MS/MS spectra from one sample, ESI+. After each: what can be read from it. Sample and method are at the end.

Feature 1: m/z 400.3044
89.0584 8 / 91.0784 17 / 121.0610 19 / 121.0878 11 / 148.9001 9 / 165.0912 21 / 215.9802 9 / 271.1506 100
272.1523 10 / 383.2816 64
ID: Ion formula C22H42NO5+; adduct and structure open. This scan alone may not settle the call. RT 9.1 min.
Annotated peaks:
  165.0912 C10H13O2+
  271.1506 C14H23O5+

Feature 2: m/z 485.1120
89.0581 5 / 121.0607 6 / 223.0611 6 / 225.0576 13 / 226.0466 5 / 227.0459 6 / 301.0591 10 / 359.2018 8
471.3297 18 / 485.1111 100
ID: Tentative composition C23H21F3N2NaO3S+. Another ion of the same compound would help confirm this. RT 9.2 min.
Annotated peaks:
  225.0576 C11H13O3S+
  485.1111 precursor

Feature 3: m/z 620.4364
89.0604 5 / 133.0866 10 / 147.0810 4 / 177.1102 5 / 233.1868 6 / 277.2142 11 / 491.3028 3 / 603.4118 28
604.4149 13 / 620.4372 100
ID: Tentatively Igepal CA, CC(C)(C)CC(C)(C)c1ccc(OCCOCCOCCOCCOCCOCCOCCOCCOCCO)cc1 (C32H58O10, [M+NH4]+). Class: Benzene and substituted derivatives. RT 9.2 min.
Annotated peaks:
  89.0604 C4H9O2+
  133.0866 C6H13O3+
  147.0810 C10H11O+
  177.1102 C8H17O4+
  233.1868 C16H25O+
  277.2142 C18H29O2+
  603.4118 C32H59O10+
  620.4372 precursor
Chance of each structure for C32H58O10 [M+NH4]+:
  Igepal CA, CC(C)(C)CC(C)(C)c1ccc(OCCOCCOCCOCCOCCOCCOCCOCCOCCO)cc1, p=56%
  CCCCCCCCc1ccc(OCCOCCOCCOCCOCCOCCOCCOCCOCCO)cc1, p=13%
  other, p=31%

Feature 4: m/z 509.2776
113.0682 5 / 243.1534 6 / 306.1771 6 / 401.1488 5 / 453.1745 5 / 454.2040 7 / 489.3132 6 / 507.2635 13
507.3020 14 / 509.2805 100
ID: Tentative composition C29H43NaO4P+. Another ion of the same compound would help confirm this. RT 9.0 min.

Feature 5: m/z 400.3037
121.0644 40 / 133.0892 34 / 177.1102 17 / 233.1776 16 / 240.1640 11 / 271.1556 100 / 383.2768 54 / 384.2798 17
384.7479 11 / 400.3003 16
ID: Tentative composition C22H42NO5+. RT 9.2 min.
Annotated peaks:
  121.0644 C8H9O+
  271.1556 C14H23O5+
  383.2768 C22H39O5+
  400.3003 precursor

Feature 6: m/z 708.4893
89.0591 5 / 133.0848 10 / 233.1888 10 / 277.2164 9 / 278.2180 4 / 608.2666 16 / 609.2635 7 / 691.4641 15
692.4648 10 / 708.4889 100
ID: C36H70NO12+; most likely C36H66O12 as [M+NH4]+. No structure assigned. This scan alone may not settle the call. RT 9.2 min.
Annotated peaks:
  89.0591 C4H9O2+
  133.0848 C6H13O3+
  233.1888 C16H25O+
  277.2164 C18H29O2+
  691.4641 C36H67O12+
  708.4889 precursor
Chance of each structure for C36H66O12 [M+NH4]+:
  Octoxynol-11, CC(C)(C)CC(C)(C)c1ccc(OCCOCCOCCOCCOCCOCCOCCOCCOCCOCCOCCO)cc1, p=20%
  CCCCCCCCc1ccc(OCCOCCOCCOCCOCCOCCOCCOCCOCCOCCOCCO)cc1, p=12%
  other, p=68%

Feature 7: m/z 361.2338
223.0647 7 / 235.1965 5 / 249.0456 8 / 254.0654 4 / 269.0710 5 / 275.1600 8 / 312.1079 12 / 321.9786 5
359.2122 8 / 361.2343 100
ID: Tentative composition C22H33O4+. This scan alone may not settle the call. RT 9.0 min.

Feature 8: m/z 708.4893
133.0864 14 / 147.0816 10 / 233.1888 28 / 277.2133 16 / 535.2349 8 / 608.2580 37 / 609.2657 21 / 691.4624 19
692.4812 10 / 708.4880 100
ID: C36H70NO12+; most likely C36H66O12 as [M+NH4]+. No structure assigned. RT 9.2 min.
Annotated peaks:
  133.0864 C6H13O3+
  233.1888 C16H25O+
  277.2133 C18H29O2+
  691.4624 C36H67O12+
  708.4880 precursor
Chance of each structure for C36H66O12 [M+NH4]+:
  Octoxynol-11, CC(C)(C)CC(C)(C)c1ccc(OCCOCCOCCOCCOCCOCCOCCOCCOCCOCCOCCO)cc1, p=18%
  CCCCCCCCc1ccc(OCCOCCOCCOCCOCCOCCOCCOCCOCCOCCOCCO)cc1, p=18%
  other, p=64%

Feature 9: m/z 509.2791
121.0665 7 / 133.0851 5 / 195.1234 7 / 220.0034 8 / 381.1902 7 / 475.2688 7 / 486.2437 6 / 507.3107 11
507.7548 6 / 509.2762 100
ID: Tentative composition C29H43NaO4P+. Another ion of the same compound would help confirm this. RT 9.0 min.

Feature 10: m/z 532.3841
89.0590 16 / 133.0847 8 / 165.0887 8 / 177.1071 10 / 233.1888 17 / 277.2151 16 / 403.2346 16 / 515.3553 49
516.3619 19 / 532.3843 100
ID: Likely CC(C)(C)CC(C)(C)c1ccc(OCCOCCOCCOCCOCCOCCOCCO)cc1 (C28H50O8, [M+NH4]+). Class: Benzene and substituted derivatives. RT 9.2 min.
Annotated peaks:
  233.1888 C16H25O+ (*CCOc1ccc(C(C)(C)CC(C)(C)C)cc1)
  277.2151 C18H29O2+ (*CCOCCOc1ccc(C(C)(C)CC(C)(C)C)cc1)
  403.2346 C20H35O8+ (*c1ccc(OCCOCCOCCOCCOCCOCCOCCO)cc1)
  515.3553 C28H51O8+
  532.3843 precursor
Chance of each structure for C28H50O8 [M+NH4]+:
  CC(C)(C)CC(C)(C)c1ccc(OCCOCCOCCOCCOCCOCCOCCO)cc1, p=74%
  CCCCCC(C)(C)c1ccc(OCCOCCOCCOCCOCCOCCOCCO)cc1, p=4%
  other, p=22%

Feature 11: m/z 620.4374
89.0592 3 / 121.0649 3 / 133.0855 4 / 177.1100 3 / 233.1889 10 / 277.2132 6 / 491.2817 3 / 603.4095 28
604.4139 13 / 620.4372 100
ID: Tentatively Igepal CA, CC(C)(C)CC(C)(C)c1ccc(OCCOCCOCCOCCOCCOCCOCCOCCOCCO)cc1 (C32H58O10, [M+NH4]+). Class: Benzene and substituted derivatives. RT 9.2 min.
Annotated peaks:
  89.0592 C4H9O2+
  121.0649 C8H9O+
  133.0855 C6H13O3+
  177.1100 C8H17O4+
  233.1889 C16H25O+
  277.2132 C18H29O2+
  491.2817 C24H43O10+
  603.4095 C32H59O10+
  620.4372 precursor
Chance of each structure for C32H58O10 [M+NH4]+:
  Igepal CA, CC(C)(C)CC(C)(C)c1ccc(OCCOCCOCCOCCOCCOCCOCCOCCOCCO)cc1, p=57%
  CCCCCCCCc1ccc(OCCOCCOCCOCCOCCOCCOCCOCCOCCO)cc1, p=13%
  other, p=30%

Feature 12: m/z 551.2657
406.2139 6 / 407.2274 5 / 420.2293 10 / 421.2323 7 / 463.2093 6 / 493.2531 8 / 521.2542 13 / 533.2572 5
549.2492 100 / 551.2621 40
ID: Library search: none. Formula candidates: C33H35N4O4+ (89% of fragment height). Precursor loses CH2O to 521.2542. RT 9.2 min.

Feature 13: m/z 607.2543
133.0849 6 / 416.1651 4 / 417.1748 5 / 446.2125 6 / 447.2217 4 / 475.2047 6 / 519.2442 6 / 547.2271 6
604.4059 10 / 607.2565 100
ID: Tentative composition C35H35N4O6+. This scan alone may not settle the call. RT 9.0 min.
Annotated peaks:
  416.1651 C29H22NO2+
  417.1748 C20H25N4O6+
  446.2125 C31H28NO2+
  547.2271 C33H31N4O4+
  607.2565 precursor

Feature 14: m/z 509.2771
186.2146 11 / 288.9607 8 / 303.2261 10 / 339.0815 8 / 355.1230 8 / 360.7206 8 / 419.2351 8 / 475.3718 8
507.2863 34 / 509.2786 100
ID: Tentative composition C31H38N2NaO3+. Another ion of the same compound would help confirm this. RT 9.0 min.

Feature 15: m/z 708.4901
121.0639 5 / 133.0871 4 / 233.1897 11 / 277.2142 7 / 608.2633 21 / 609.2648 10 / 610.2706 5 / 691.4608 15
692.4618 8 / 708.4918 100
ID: Ion formula C36H70NO12+; adduct and structure open. This scan alone may not settle the call. RT 9.2 min.
Annotated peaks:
  121.0639 C8H9O+
  233.1897 C16H25O+
  277.2142 C18H29O2+
  691.4608 C36H67O12+
  692.4618 C35H66NO12+
  708.4918 precursor

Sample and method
Source: Citrus sinensis
Instrument: maXis 4G
Material: leaf
Extract: ethanol (100%)
Data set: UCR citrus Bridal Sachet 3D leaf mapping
